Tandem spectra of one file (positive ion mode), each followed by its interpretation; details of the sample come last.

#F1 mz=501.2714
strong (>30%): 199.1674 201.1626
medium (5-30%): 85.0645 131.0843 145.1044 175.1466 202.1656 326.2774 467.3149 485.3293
Ion formula probably C25H41O10+. This scan alone may not settle the call. RT 5.6 min.

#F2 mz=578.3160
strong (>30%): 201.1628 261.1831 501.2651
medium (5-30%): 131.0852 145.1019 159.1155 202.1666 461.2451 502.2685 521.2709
Ion formula probably C27H48NO12+. RT 5.6 min.
Fragment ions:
501.2651 C25H41O10+ loss of C2H7NO2
261.1831 C17H25O2+
201.1628 C15H21+
159.1155 C12H15+
131.0852 C10H11+

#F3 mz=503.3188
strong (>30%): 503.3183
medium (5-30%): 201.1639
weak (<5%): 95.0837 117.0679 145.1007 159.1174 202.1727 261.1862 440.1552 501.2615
Fragments with one fitting formula: 159.1174 C12H15+, 145.1007 C11H13+. RT 5.6 min.

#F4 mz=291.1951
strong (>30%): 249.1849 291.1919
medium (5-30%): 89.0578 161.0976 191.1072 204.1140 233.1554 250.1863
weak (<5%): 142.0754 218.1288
The ion is C18H27O3+. This scan alone may not settle the call. RT 5.6 min.
Possible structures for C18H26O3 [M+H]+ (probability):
23% Octinoxate, CCCCC(CC)COC(=O)C=Cc1ccc(OC)cc1
3% COc1cc(C)c(OC(C)=O)c2c1C(C)CCC2C(C)C
74% something else
Fragment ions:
291.1919 C18H27O3+ precursor
249.1849 C16H25O2+ loss of C2H2O
191.1072 C12H15O2+

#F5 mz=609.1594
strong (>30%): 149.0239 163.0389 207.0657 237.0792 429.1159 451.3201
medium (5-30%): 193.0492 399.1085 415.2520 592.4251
Ion formula probably C31H29O13+. RT 5.7 min.
Fragment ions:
429.1159 C22H21O9+
399.1085 C21H19O8+
207.0657 C11H11O4+
193.0492 C10H9O4+
163.0389 C9H7O3+
149.0239 C8H5O3+

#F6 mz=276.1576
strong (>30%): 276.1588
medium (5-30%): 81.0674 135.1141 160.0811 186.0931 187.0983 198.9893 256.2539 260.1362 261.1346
Ion formula probably C16H22NO3+. This scan alone may not settle the call. RT 5.7 min.

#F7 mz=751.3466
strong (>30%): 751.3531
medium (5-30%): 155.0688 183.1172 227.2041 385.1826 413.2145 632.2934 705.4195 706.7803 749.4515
Ion formula probably C36H56NaO15+. This scan alone may not settle the call. RT 5.7 min.

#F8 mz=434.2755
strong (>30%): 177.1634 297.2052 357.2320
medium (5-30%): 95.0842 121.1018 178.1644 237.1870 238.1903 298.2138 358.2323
Ion C21H40NO8+, likely [M+NH4]+ of C21H36O8; structure open. This scan alone may not settle the call. RT 5.7 min.
Possible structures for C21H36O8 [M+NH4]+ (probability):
12% CC(=CCCC(C)OC1OC(CO)C(O)C(O)C1O)CCC1CC(=O)OC1(C)C
88% something else
Fragment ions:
297.2052 C17H29O4+
177.1634 C13H21+
121.1018 C9H13+

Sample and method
Organism: Homo sapiens
Instrument: maXis
Study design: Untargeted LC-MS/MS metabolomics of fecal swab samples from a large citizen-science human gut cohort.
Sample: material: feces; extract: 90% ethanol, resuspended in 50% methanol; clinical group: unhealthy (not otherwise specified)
Dataset: AmericanGut3K dataset
